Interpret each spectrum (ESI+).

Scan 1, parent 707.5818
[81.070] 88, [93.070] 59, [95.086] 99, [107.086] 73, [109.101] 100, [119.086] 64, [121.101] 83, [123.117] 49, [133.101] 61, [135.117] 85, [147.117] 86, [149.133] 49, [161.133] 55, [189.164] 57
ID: Tentative formulas, best first: C43H79O7+ 0.86. If right, neutral C43H78O7, [M+H]+. If C43H79O7+: assigned ions: 189.164 C14H21+, 161.133 C12H17+, 149.133 C11H17+, 147.117 C11H15+, 135.117 C10H15+, 133.101 C10H13+, 119.086 C9H11+, 109.101 C8H13+, 107.086 C8H11+, 95.086 C7H11+, 93.070 C7H9+, 81.070 C6H9+. Eluted at 5.7 min.

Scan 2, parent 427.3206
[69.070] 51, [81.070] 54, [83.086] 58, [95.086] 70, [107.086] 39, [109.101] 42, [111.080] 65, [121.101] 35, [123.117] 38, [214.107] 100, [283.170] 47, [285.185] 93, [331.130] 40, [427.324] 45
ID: Composition C28H43O3+; not identified further. Likely class: Steroids and steroid derivatives. Confidence 0.99. Eluted at 5.8 min.
Peak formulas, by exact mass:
  69.070 C5H9+
  81.070 C6H9+
  83.086 C6H11+
  95.086 C7H11+
  107.086 C8H11+
  109.101 C8H13+
  111.080 C7H11O+
  283.170 C19H23O2+
  285.185 C19H25O2+
  427.324 C28H43O3+ (precursor)

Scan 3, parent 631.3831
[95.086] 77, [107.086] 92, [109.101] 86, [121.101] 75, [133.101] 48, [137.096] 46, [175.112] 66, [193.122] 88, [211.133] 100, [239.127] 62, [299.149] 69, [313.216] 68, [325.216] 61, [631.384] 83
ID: Ion formula probably C36H55O9+. Confidence 0.61. Eluted at 6.0 min.
Peak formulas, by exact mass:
  95.086 C7H11+
  107.086 C8H11+
  109.101 C8H13+
  133.101 C10H13+
  137.096 C9H13O+
  175.112 C12H15O+
  193.122 C12H17O2+
  211.133 C12H19O3+
  239.127 C13H19O4+
  299.149 C15H23O6+
  313.216 C21H29O2+
  325.216 C22H29O2+
  631.384 C36H55O9+ (precursor)

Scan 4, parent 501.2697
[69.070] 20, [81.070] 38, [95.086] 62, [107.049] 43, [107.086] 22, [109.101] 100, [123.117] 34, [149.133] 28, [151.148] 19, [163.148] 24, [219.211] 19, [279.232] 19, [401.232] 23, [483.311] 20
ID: Ion formula probably C25H41O10+. Confidence 0.78. Eluted at 6.2 min.
Peak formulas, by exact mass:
  69.070 C5H9+
  81.070 C6H9+
  95.086 C7H11+
  107.049 C7H7O+
  107.086 C8H11+
  109.101 C8H13+
  149.133 C11H17+
  151.148 C11H19+
  163.148 C12H19+
  219.211 C16H27+
  279.232 C18H31O2+
  401.232 C24H33O5+

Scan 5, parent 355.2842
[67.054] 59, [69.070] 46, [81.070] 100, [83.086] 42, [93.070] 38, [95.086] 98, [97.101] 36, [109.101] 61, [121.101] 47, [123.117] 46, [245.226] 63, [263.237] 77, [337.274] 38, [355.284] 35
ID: Likely formula C21H38O4 ([M+H]+, ion C21H39O4+). Confidence 0.97. Eluted at 6.2 min.
Peak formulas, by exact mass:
  67.054 C5H7+
  69.070 C5H9+
  81.070 C6H9+
  83.086 C6H11+
  93.070 C7H9+
  95.086 C7H11+
  97.101 C7H13+
  109.101 C8H13+
  245.226 C18H29+
  263.237 C18H31O+ loss of C3H8O3
  337.274 C21H37O3+ loss of H2O
  355.284 C21H39O4+ (precursor)

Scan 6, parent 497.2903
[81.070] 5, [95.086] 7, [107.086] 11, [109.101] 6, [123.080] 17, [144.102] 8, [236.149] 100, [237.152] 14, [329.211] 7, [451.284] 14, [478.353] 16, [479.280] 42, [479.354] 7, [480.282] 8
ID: Composition C30H41O6+; not identified further. A better scan would help confirm this. Eluted at 6.2 min.

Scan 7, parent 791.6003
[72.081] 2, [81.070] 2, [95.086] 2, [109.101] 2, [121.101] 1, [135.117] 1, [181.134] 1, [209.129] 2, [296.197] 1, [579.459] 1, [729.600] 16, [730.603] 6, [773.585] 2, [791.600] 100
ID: Small ions: 135.117 C10H15+, 109.101 C8H13+, 95.086 C7H11+, 81.070 C6H9+, 72.081 C4H10N+. Eluted at 6.3 min.

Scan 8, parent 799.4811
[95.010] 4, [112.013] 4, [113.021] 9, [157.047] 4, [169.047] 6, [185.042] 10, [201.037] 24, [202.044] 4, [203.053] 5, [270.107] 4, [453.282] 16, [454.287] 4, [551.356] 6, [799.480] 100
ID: Ion formula probably C40H72NaO14+. Confidence 0.56. Eluted at 6.3 min.
Possible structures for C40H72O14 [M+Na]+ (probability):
  27% Roselipin 1B, CCC(C)CC(C)CC(C)C(OC1OC(CO)C(O)C(O)C1O)C(C)C=C(C)C(O)C(C)C=C(C)C(O)C(C)C=C(C)C(=O)OCC(O)C(O)C(O)CO
  3% CCC(C)CC(C)CC(C)C(OC1OC(CO)C(O)C(O)C1O)C(C)C=C(C)CC(C)(O)C=C(C)C(O)C(C)C=C(C)C(=O)OCC(O)C(O)C(O)CO
  70% none of these
Peak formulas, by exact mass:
  95.010 C3H4NaO2+
  113.021 C3H6NaO3+
  157.047 C5H10NaO4+
  169.047 C6H10NaO4+
  185.042 C6H10NaO5+
  201.037 C6H10NaO6+
  203.053 C6H12NaO6+
  453.282 C23H42NaO7+
  799.480 C40H72NaO14+ (precursor)

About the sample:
Species: Alternaria
Acquired on: Q Exactive
Preparation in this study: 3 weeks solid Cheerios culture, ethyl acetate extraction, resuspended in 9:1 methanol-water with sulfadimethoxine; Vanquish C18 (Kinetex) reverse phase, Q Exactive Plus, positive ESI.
Material: fungal culture extract
Method: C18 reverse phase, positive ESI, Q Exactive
Time: 3 weeks
Extract: ethyl acetate
Dataset: Chemical and Genetic Fungal Diversity
Repository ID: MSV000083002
